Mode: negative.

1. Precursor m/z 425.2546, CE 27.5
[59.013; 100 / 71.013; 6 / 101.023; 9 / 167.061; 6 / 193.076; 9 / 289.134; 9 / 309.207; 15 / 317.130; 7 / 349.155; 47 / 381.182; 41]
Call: Tentative composition C23H37O7-.

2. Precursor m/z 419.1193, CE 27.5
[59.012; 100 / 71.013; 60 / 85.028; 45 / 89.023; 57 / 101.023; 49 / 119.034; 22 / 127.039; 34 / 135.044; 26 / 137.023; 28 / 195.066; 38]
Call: Ion C17H23O12-, likely [M-H]- of C17H24O12; structure open.

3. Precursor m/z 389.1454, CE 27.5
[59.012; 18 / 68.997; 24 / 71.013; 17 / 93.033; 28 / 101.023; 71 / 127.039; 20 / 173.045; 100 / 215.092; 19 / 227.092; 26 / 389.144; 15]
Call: Ion C17H25O10-, likely [M-H]- of C17H26O10; structure open.

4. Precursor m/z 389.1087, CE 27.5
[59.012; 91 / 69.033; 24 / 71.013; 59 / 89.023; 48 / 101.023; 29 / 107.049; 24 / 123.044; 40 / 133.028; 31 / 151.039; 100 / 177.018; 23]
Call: Ion C16H21O11-, likely [M-H]- of C16H22O11; structure open.

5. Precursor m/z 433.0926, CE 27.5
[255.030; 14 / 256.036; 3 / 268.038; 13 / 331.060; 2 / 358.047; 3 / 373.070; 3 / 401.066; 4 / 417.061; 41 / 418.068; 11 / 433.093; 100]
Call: Tentative composition C24H17O8-.
Structure candidates for C24H18O8 [M-H]-, most likely first: COc1ccc(-c2coc3c4c(cc(O)c3c2=O)OC(=O)CC4c2ccco2)cc1OC, p=0.14; COC1=CC(=O)c2cc(C)c(-c3c(C)cc(O)c4c3C(=O)C(OC)=CC4=O)c(O)c2C1=O, p=0.04; something else, p=0.82
Fragment ions: 268.038 C15H8O5-•; 417.061 C23H13O8- loss of CH4; 433.093 C24H17O8- (precursor)

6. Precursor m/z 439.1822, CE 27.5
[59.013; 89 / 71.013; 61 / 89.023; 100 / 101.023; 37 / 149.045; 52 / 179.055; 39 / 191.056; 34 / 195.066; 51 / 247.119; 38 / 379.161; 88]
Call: Neutral losses: C2H4O2 to 379.161. Formula: undetermined. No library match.

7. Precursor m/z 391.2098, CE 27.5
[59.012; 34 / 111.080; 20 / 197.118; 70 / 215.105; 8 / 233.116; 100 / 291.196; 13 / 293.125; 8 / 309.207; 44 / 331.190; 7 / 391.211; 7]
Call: Formula: undetermined. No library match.

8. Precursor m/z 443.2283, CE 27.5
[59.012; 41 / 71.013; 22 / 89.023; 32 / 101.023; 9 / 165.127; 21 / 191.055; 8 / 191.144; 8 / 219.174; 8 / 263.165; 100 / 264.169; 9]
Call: Ion C22H35O9-, likely [M-H]- of C22H36O9; structure open.

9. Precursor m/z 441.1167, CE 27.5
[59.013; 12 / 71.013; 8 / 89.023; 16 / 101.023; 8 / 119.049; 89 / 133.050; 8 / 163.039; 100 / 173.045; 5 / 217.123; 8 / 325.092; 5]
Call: Formula: undetermined. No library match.

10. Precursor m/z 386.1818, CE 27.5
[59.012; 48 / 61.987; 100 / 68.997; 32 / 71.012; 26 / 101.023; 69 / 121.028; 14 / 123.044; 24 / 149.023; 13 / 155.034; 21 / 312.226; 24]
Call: Tentative composition C18H28NO8-.

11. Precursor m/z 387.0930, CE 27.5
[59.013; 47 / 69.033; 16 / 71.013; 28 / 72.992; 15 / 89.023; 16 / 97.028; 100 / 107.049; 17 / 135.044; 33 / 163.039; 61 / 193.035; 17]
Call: Ion C16H19O11-, likely [M-H]- of C16H20O11; structure open.

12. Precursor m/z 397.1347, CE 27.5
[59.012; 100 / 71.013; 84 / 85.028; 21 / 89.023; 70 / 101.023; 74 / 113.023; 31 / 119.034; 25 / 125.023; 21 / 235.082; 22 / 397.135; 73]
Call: Neutral losses: C6H10O5 to 235.082. Formula: undetermined. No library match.

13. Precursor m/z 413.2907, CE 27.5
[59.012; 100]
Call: Ion C23H41O6-, likely [M-H]- of C23H42O6; structure open.

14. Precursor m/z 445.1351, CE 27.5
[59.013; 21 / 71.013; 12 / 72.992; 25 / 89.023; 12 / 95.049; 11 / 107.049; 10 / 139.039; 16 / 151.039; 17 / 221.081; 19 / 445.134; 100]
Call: Formula: undetermined. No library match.

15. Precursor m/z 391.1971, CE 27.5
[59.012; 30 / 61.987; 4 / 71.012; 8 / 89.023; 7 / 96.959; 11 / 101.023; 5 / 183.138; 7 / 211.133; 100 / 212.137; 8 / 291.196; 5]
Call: Ion C18H31O9-, likely [M-H]- of C18H32O9; structure open.

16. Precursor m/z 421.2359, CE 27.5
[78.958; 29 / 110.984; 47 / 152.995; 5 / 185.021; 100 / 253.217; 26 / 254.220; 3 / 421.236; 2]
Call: Tentative composition C20H38O7P-. This spectrum alone may not be enough to confirm it.

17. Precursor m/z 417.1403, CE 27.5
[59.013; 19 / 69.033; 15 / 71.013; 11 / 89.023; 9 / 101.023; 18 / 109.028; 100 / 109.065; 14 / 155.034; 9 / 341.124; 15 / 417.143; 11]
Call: Ion C18H25O11-, likely [M-H]- of C18H26O11; structure open.

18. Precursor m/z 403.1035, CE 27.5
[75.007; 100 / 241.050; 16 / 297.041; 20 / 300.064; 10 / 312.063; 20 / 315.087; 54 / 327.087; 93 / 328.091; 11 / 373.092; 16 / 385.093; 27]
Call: The ion is C20H19O9-.
Fragment ions: 241.050 C14H9O4-; 297.041 C16H9O6-; 315.087 C17H15O6- loss of C3H4O3; 327.087 C18H15O6- loss of C2H4O3; 385.093 C20H17O8- loss of H2O

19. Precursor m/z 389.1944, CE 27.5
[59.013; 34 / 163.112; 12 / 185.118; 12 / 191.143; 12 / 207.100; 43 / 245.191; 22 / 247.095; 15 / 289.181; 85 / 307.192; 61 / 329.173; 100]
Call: Neutral losses: C2H4O2 to 329.173. Formula: undetermined. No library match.

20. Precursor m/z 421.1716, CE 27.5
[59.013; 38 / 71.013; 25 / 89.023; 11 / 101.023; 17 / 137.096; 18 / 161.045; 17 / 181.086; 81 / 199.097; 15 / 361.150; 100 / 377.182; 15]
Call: Tentative composition C18H29O11-. This spectrum alone may not be enough to confirm it.

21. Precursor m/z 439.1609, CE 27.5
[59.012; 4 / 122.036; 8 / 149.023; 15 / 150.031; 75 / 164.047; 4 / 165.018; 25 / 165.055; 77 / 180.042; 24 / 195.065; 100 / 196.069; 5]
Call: Small ions: 150.031 C6H4N3O2-, 122.036 C5H4N3O-. Formula: undetermined. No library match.

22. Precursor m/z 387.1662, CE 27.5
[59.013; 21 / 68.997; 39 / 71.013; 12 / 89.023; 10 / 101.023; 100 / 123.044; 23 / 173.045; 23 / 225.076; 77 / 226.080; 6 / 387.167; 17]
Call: Ion C18H27O9-, likely [M-H]- of C18H28O9; structure open.

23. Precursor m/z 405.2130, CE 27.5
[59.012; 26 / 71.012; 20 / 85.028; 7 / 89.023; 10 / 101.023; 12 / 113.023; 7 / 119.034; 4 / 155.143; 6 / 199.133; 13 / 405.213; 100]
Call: Tentative formulas, best first: C20H29N4O5-, score 0.10. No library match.

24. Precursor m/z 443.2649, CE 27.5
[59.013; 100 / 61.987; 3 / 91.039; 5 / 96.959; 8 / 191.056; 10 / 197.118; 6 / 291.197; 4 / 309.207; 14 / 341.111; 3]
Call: Tentative composition C23H39O8-. This spectrum alone may not be enough to confirm it.

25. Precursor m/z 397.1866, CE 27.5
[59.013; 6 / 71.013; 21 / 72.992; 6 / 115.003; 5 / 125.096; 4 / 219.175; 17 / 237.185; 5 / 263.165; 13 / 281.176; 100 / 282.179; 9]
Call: Ion C20H29O8-, likely [M-H]- of C20H30O8; structure open. Class: Carboxylic acids and derivatives.
Fragment ions: 219.175 C15H23O-; 263.165 C16H23O3-; 281.176 C16H25O4-

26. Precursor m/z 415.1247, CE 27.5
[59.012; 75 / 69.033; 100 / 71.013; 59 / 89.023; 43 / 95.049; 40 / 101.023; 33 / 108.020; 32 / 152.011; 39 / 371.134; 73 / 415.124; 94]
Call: Ion C18H23O11-, likely [M-H]- of C18H24O11; structure open.

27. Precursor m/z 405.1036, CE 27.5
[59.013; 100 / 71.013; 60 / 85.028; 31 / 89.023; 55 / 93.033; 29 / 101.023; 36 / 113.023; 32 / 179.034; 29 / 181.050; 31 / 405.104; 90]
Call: The ion is C16H21O12-.

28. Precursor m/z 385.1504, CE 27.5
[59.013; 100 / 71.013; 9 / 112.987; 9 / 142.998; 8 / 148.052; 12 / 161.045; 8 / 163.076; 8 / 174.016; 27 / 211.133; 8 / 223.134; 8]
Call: Tentative composition C18H25O9-. This spectrum alone may not be enough to confirm it.

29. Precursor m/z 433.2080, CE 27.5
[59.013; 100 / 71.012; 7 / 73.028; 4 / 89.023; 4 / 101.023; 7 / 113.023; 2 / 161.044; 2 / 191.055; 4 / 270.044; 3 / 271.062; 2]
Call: The ion is C20H33O10-.

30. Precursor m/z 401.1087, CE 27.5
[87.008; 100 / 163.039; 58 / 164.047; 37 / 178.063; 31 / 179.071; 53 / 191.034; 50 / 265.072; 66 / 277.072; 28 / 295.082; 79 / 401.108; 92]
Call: Formula: undetermined. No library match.

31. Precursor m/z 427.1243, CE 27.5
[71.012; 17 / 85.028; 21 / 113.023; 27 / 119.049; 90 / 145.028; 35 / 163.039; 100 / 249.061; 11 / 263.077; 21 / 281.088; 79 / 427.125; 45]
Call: The ion is C19H23O11-.

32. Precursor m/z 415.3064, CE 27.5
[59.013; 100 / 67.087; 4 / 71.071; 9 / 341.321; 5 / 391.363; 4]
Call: Ion C23H43O6-, likely [M-H]- of C23H44O6; structure open.

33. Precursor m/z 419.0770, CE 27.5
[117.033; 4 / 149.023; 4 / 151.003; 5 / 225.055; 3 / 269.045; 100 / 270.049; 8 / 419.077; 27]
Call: Ion C23H15O8-, likely [M-H]- of C23H16O8; structure open.
Fragment ions: 269.045 C15H9O5-; 419.077 C23H15O8- (precursor)

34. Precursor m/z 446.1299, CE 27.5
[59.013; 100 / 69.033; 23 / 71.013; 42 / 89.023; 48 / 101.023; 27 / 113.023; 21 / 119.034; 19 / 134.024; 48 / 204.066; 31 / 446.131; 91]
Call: Formula: undetermined. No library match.

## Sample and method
Organism listed for the study: Lonicera japonica
MS platform: Q Exactive
Dataset: Reference metabolome of Lonicera japonica, several tissues, redundant spectra removed
